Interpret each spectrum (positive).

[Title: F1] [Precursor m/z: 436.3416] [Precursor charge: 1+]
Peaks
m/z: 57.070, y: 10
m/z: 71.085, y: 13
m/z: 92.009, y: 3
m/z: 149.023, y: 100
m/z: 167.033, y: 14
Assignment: C26H46NO4+; most likely C26H42O4 as [M+NH4]+. No structure assigned. Class: Benzene and substituted derivatives. Observed at 21.5 min. Energy setting: 30.
Assigned peaks: 57.070 = C4H9+; 71.085 = C5H11+; 149.023 = C8H5O3+; 167.033 = C8H7O4+
Candidates for C26H42O4 [M+NH4]+, with the chance of each: 0.11 Dinonyl phthalate, CCCCCCCCCOC(=O)c1ccccc1C(=O)OCCCCCCCCC; 0.05 Octyl decyl phthalate, CCCCCCCCCCOC(=O)c1ccccc1C(=O)OCCCCCCCC; 0.04 1-O-heptyl 2-O-undecyl benzene-1,2-dicarboxylate, CCCCCCCCCCCOC(=O)c1ccccc1C(=O)OCCCCCCC; 0.03 bis(2-ethylheptyl) benzene-1,2-dicarboxylate, CCCCCC(CC)COC(=O)c1ccccc1C(=O)OCC(CC)CCCCC; 0.77 not listed

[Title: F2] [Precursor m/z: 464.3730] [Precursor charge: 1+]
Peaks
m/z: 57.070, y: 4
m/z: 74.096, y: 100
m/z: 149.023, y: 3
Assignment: Best ion formula, uncertain: C28H50NO4+. Observed at 21.4 min. Energy setting: 30.
Assigned peaks: 74.096 = C4H12N+

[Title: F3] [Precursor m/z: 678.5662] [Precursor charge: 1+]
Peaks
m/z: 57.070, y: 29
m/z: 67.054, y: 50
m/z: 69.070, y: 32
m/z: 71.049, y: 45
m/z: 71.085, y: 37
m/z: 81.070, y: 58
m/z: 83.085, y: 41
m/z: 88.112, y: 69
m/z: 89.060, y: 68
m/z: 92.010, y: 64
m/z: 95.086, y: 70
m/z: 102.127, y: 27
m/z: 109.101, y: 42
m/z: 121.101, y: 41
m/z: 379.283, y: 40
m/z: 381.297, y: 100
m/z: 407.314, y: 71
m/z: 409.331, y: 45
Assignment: The ion is C41H76NO6+. Observed at 21.5 min. Energy setting: 30.
Assigned peaks: 57.070 = C4H9+; 67.054 = C5H7+; 69.070 = C5H9+; 71.049 = C4H7O+; 71.085 = C5H11+; 81.070 = C6H9+; 83.085 = C6H11+; 95.086 = C7H11+; 109.101 = C8H13+; 121.101 = C9H13+; 379.283 = C23H39O4+; 407.314 = C25H43O4+; 409.331 = C25H45O4+

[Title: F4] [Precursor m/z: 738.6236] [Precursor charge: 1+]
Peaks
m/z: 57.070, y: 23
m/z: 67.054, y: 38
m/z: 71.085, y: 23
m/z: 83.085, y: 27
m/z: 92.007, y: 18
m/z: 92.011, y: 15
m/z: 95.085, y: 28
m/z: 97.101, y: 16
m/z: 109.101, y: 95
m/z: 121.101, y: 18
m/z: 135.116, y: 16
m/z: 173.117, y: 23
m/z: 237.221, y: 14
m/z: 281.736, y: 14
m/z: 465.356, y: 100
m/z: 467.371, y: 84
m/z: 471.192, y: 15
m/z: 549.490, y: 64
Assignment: Best ion formula, uncertain: C44H84NO7+. Observed at 21.5 min. Energy setting: 30.
Assigned peaks: 57.070 = C4H9+; 67.054 = C5H7+; 71.085 = C5H11+; 83.085 = C6H11+; 95.085 = C7H11+; 97.101 = C7H13+; 109.101 = C8H13+; 121.101 = C9H13+; 135.116 = C10H15+; 173.117 = C9H17O3+; 237.221 = C16H29O+; 465.356 = C28H49O5+; 467.371 = C28H51O5+

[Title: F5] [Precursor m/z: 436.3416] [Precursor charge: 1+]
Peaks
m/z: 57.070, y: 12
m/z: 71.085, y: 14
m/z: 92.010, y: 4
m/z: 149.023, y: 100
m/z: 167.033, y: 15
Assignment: C26H46NO4+; most likely C26H42O4 as [M+NH4]+. No structure assigned. Class: Benzene and substituted derivatives. Observed at 21.4 min. Energy setting: 30.
Assigned peaks: 57.070 = C4H9+; 71.085 = C5H11+; 149.023 = C8H5O3+; 167.033 = C8H7O4+
Candidates for C26H42O4 [M+NH4]+, with the chance of each: 0.11 Dinonyl phthalate, CCCCCCCCCOC(=O)c1ccccc1C(=O)OCCCCCCCCC; 0.05 Octyl decyl phthalate, CCCCCCCCCCOC(=O)c1ccccc1C(=O)OCCCCCCCC; 0.04 1-O-heptyl 2-O-undecyl benzene-1,2-dicarboxylate, CCCCCCCCCCCOC(=O)c1ccccc1C(=O)OCCCCCCC; 0.03 bis(2-ethylheptyl) benzene-1,2-dicarboxylate, CCCCCC(CC)COC(=O)c1ccccc1C(=O)OCC(CC)CCCCC; 0.77 not listed

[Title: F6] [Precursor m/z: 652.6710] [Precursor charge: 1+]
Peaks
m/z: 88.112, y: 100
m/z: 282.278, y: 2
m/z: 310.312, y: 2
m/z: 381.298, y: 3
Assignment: Small ions: 88.112 C5H14N+. Candidate ion formulas, none certain: C41H86N3O2+ 0.65. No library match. Observed at 21.5 min. Energy setting: 30.

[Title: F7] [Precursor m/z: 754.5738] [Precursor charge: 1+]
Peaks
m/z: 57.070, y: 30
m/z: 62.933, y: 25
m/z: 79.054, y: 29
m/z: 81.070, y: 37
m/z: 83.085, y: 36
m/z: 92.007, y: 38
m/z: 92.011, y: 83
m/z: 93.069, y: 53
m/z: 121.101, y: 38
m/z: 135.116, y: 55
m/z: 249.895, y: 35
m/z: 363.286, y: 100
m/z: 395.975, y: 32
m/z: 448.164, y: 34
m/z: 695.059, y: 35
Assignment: Best ion formula, uncertain: C43H81NO7P+. Observed at 21.4 min. Energy setting: 30.

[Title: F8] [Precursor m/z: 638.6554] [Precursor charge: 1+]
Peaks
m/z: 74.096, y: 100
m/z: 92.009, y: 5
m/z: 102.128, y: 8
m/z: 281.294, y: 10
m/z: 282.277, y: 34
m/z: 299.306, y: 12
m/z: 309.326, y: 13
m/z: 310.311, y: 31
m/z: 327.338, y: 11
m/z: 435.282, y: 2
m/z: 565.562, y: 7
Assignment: Small ions: 102.128 C6H16N+, 74.096 C4H12N+. No formula scored well. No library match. Observed at 21.5 min. Energy setting: 30.

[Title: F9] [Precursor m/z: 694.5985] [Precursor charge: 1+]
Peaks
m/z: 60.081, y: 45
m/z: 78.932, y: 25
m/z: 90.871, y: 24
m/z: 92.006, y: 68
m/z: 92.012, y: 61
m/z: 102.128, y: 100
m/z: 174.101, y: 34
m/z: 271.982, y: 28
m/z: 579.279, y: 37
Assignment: Best ion formula, uncertain: C42H80NO6+. A better scan would help confirm this. Some main peaks are unassigned, so the spectrum may be mixed. Observed at 21.5 min. Energy setting: 30.

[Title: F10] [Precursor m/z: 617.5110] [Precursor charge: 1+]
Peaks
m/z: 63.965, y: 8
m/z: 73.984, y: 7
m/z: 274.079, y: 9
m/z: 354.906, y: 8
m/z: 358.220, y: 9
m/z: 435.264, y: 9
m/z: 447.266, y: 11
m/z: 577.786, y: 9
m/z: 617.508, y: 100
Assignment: The ion is C37H70NaO5+. This ion alone may not settle the call. Observed at 21.5 min. Energy setting: 30.

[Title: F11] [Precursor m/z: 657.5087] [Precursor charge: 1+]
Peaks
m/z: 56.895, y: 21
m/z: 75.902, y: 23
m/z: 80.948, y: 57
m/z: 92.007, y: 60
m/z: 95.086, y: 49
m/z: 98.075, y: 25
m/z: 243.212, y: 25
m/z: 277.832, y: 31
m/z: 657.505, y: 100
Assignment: Best ion formula, uncertain: C39H70NaO6+. A better scan would help confirm this. Observed at 21.4 min. Energy setting: 30.

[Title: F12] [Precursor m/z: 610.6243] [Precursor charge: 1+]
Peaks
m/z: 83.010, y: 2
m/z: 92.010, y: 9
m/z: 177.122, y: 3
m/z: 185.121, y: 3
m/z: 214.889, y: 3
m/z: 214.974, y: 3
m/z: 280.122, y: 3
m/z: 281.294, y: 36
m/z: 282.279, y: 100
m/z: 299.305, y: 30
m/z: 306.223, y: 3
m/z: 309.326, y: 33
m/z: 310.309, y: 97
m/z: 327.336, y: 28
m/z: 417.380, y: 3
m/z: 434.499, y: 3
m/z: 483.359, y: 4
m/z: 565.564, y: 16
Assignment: Candidate ion formulas, none certain: C38H80N3O2+ 0.71. Top candidate: [M+H]+ of C38H79N3O2. Under C38H80N3O2+: fragments: 565.564 C36H73N2O2+, 327.336 C20H43N2O+, 310.309 C20H40NO+, 309.326 C20H41N2+, 299.305 C18H39N2O+, 282.279 C18H36NO+, 281.294 C18H37N2+. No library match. Observed at 21.5 min. Energy setting: 30.

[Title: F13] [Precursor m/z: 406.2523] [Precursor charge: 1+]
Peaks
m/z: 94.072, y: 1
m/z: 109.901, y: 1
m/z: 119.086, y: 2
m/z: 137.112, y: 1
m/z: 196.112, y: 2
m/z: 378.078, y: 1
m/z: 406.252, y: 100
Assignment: [M+H]+ of C30H31N, probably diAMS, CC(C)(c1ccccc1)c1ccc(Nc2ccc(C(C)(C)c3ccccc3)cc2)cc1. Observed at 21.5 min. Energy setting: 30.
Assigned peaks: 119.086 = C9H11+ (*C(C)(C)c1ccccc1); 196.112 = C14H14N+; 406.252 = C30H32N+ precursor
Candidates for C30H31N [M+H]+, with the chance of each: 0.72 diAMS, CC(C)(c1ccccc1)c1ccc(Nc2ccc(C(C)(C)c3ccccc3)cc2)cc1; 0.04 CC(C)(c1ccccc1)c1ccc(Nc2cccc(C(C)(C)c3ccccc3)c2)cc1; 0.24 not listed

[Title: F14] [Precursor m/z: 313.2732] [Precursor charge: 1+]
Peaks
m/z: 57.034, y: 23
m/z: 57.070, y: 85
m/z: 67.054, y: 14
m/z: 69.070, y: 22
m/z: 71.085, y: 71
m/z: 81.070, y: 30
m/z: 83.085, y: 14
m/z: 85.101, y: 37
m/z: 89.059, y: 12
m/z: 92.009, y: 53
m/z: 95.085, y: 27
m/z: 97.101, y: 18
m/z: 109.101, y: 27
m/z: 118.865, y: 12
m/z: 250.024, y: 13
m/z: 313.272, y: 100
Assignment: Probably MG 16:0, C19H38O4, as [M+H-H2O]+. Observed at 21.4 min. Energy setting: 30.
Assigned peaks: 57.034 = C3H5O+; 57.070 = C4H9+; 67.054 = C5H7+; 69.070 = C5H9+; 71.085 = C5H11+; 81.070 = C6H9+; 83.085 = C6H11+; 85.101 = C6H13+; 95.085 = C7H11+; 97.101 = C7H13+; 109.101 = C8H13+; 313.272 = C19H37O3+ precursor

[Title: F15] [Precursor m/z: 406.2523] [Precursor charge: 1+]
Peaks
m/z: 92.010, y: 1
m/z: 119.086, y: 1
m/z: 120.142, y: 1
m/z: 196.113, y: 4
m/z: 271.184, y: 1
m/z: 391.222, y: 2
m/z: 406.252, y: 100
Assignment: The ion is C30H32N+. A better scan would help confirm this. Observed at 21.3 min. Energy setting: 30.

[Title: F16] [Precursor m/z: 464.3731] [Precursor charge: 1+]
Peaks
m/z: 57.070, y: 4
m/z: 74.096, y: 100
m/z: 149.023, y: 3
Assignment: Best ion formula, uncertain: C28H50NO4+. Observed at 21.5 min. Energy setting: 30.
Assigned peaks: 57.070 = C4H9+; 74.096 = C4H12N+

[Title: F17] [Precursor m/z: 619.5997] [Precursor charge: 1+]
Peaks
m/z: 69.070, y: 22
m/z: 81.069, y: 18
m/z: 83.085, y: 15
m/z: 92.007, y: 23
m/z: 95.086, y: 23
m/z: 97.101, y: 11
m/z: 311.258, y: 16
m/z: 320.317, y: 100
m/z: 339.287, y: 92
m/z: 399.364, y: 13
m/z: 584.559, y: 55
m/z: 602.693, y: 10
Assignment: Small ions: 97.101 C7H13+, 95.086 C7H11+, 83.085 C6H11+, 81.069 C6H9+, 69.070 C5H9+. No formula scored well. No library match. Observed at 21.5 min. Energy setting: 30.

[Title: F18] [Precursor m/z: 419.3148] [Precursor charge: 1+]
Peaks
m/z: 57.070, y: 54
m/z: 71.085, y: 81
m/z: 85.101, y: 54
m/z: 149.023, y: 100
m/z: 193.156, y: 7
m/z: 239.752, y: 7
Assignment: C26H43O4+; most likely C26H42O4 as [M+H]+. No structure assigned. Class: Benzene and substituted derivatives. Observed at 21.6 min. Energy setting: 30.
Assigned peaks: 57.070 = C4H9+; 71.085 = C5H11+; 85.101 = C6H13+; 149.023 = C8H5O3+
Candidates for C26H42O4 [M+H]+, with the chance of each: 0.30 Diisononyl phthalate, CC(C)CCCCCCOC(=O)c1ccccc1C(=O)OCCCCCCC(C)C; 0.05 Bis(3,5,5-trimethylhexyl) phthalate, CC(CCOC(=O)c1ccccc1C(=O)OCCC(C)CC(C)(C)C)CC(C)(C)C; 0.03 bis(2,4-dimethylheptyl) benzene-1,2-dicarboxylate, CCCC(C)CC(C)COC(=O)c1ccccc1C(=O)OCC(C)CC(C)CCC; 0.62 not listed

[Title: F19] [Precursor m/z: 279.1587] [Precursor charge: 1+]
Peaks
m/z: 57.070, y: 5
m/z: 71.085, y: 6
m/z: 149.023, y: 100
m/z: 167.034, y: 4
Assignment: [M+H]+ of C16H22O4; best candidate, uncertain: MEHP, CCCCC(CC)COC(=O)c1ccccc1C(=O)O. Class: Benzene and substituted derivatives. Observed at 21.4 min. Energy setting: 30.
Assigned peaks: 57.070 = C4H9+; 71.085 = C5H11+; 149.023 = C8H5O3+
Candidates for C16H22O4 [M+H]+, with the chance of each: 0.66 MEHP, CCCCC(CC)COC(=O)c1ccccc1C(=O)O; 0.04 Octyl hydrogen phthalate, CCCCCCCCOC(=O)c1ccccc1C(=O)O; 0.30 not listed

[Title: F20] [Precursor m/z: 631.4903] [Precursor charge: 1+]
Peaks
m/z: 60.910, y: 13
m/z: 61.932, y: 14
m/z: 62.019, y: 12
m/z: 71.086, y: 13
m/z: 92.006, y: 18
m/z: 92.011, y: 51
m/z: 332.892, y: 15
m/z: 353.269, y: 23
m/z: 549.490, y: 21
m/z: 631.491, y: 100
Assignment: The ion is C37H68NaO6+. This ion alone may not settle the call. Observed at 21.4 min. Energy setting: 30.

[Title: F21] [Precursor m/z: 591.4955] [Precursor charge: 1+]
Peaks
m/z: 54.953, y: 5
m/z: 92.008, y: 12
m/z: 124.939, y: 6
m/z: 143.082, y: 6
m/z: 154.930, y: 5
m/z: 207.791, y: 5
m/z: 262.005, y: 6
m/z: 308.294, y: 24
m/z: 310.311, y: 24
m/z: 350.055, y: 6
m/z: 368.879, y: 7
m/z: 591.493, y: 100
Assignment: The ion is C35H68NaO5+. This ion alone may not settle the call. Observed at 21.5 min. Energy setting: 30.

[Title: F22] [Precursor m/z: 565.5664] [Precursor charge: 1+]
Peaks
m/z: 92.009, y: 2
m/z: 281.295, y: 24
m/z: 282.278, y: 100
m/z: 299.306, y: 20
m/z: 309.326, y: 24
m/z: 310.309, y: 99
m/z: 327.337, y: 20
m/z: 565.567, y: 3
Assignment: [M+H]+ of C36H72N2O2; a weak lead is N-[2-(hexadecanoylamino)ethyl]octadecanamide, CCCCCCCCCCCCCCCCCC(=O)NCCNC(=O)CCCCCCCCCCCCCCC or something close to it. Observed at 21.5 min. Energy setting: 30.
Assigned peaks: 281.295 = C18H37N2+; 282.278 = C18H36NO+; 299.306 = C18H39N2O+; 309.326 = C20H41N2+; 310.309 = C20H40NO+; 327.337 = C20H43N2O+; 565.567 = C36H73N2O2+ precursor
Candidates for C36H72N2O2 [M+H]+, with the chance of each: 0.64 N-[2-(hexadecanoylamino)ethyl]octadecanamide, CCCCCCCCCCCCCCCCCC(=O)NCCNC(=O)CCCCCCCCCCCCCCC; 0.36 not listed

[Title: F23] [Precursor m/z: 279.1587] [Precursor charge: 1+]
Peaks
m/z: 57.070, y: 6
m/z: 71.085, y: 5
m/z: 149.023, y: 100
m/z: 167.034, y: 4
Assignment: [M+H]+ of C16H22O4; best candidate, uncertain: MEHP, CCCCC(CC)COC(=O)c1ccccc1C(=O)O. Class: Benzene and substituted derivatives. Observed at 21.5 min. Energy setting: 30.
Assigned peaks: 57.070 = C4H9+; 71.085 = C5H11+; 149.023 = C8H5O3+; 167.034 = C8H7O4+
Candidates for C16H22O4 [M+H]+, with the chance of each: 0.67 MEHP, CCCCC(CC)COC(=O)c1ccccc1C(=O)O; 0.04 Octyl hydrogen phthalate, CCCCCCCCOC(=O)c1ccccc1C(=O)O; 0.29 not listed

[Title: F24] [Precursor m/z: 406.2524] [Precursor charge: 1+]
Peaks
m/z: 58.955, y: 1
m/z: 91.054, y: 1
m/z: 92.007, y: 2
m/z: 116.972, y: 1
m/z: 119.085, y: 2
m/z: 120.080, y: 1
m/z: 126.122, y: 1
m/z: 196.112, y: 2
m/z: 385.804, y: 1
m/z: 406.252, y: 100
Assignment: [M+H]+ of C30H31N, probably diAMS, CC(C)(c1ccccc1)c1ccc(Nc2ccc(C(C)(C)c3ccccc3)cc2)cc1. Observed at 21.6 min. Energy setting: 30.
Assigned peaks: 91.054 = C7H7+; 119.085 = C9H11+ (*C(C)(C)c1ccccc1); 120.080 = C8H10N+; 196.112 = C14H14N+; 406.252 = C30H32N+ precursor
Candidates for C30H31N [M+H]+, with the chance of each: 0.72 diAMS, CC(C)(c1ccccc1)c1ccc(Nc2ccc(C(C)(C)c3ccccc3)cc2)cc1; 0.08 CC(C)(c1ccccc1)c1ccc(Nc2cccc(C(C)(C)c3ccccc3)c2)cc1; 0.05 CC(Cc1ccccc1)c1ccc(Nc2ccc(C(C)(C)c3ccccc3)cc2)cc1; 0.15 not listed

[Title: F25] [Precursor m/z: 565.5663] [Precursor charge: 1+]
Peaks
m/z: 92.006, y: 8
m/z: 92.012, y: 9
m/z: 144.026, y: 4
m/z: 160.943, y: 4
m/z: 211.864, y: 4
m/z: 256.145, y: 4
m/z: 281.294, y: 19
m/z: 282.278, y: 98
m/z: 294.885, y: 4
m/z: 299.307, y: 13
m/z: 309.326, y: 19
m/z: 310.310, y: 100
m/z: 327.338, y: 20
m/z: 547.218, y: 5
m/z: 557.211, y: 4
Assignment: [M+H]+ of C36H72N2O2; a weak lead is N-[2-(hexadecanoylamino)ethyl]octadecanamide, CCCCCCCCCCCCCCCCCC(=O)NCCNC(=O)CCCCCCCCCCCCCCC or something close to it. Observed at 21.6 min. Energy setting: 30.
Assigned peaks: 281.294 = C18H37N2+; 282.278 = C18H36NO+; 309.326 = C20H41N2+; 310.310 = C20H40NO+
Candidates for C36H72N2O2 [M+H]+, with the chance of each: 0.63 N-[2-(hexadecanoylamino)ethyl]octadecanamide, CCCCCCCCCCCCCCCCCC(=O)NCCNC(=O)CCCCCCCCCCCCCCC; 0.37 not listed

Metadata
Source: Mus musculus
MS platform: Thermo Q Exactive Orbitrap
Preparation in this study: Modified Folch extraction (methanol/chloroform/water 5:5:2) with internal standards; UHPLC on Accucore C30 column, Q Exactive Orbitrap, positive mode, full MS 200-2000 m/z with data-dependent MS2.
Treatment: iso-FA 16:0[D7] tracer
Dose: 100 uM
Material: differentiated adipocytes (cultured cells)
Time: 96 h
Genotype: Bckdha knockout
Cobalamin: 500 nM
Strain: 3T3-L1
Project: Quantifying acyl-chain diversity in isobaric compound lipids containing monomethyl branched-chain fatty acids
